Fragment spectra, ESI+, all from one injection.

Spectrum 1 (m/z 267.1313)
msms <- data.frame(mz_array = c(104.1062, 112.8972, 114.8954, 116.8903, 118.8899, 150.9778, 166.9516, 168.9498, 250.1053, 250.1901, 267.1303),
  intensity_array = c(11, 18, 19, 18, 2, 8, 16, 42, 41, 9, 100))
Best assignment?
Neutral losses: NH3 to 250.1053. Low-mass fragments fit 104.1062 C5H14NO+. Commonly read as 104.1062 (choline), though other structures fit. It comes off at 23 s.

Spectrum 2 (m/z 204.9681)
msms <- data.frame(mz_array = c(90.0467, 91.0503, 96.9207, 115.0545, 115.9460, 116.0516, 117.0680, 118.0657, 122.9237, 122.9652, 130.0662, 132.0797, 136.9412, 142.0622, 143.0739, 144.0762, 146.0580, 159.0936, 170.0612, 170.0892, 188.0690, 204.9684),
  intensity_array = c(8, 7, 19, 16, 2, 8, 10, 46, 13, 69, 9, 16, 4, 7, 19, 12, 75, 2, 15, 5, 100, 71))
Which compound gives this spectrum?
Not annotated. It comes off at 23 s.

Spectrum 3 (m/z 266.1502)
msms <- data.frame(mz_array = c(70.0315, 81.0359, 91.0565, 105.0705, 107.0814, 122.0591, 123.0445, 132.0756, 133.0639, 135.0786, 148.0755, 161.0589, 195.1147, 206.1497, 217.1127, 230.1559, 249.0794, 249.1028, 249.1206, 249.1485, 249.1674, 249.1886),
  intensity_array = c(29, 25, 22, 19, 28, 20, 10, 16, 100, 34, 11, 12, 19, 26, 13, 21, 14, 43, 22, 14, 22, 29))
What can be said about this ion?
Low-mass fragments fit 107.0814 C3H11N2O2+, 105.0705 C8H9+. It comes off at 32 s.

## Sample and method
Organism: Rattus norvegicus
Study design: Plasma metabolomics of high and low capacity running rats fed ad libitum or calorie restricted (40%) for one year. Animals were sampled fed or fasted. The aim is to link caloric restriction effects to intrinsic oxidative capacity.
Method: reversed phase LC-QTOF
Treatment: caloric restriction 40%
Time: 52 weeks of diet
Genotype: low capacity runner
Material: plasma
Feeding state: Fed
Study: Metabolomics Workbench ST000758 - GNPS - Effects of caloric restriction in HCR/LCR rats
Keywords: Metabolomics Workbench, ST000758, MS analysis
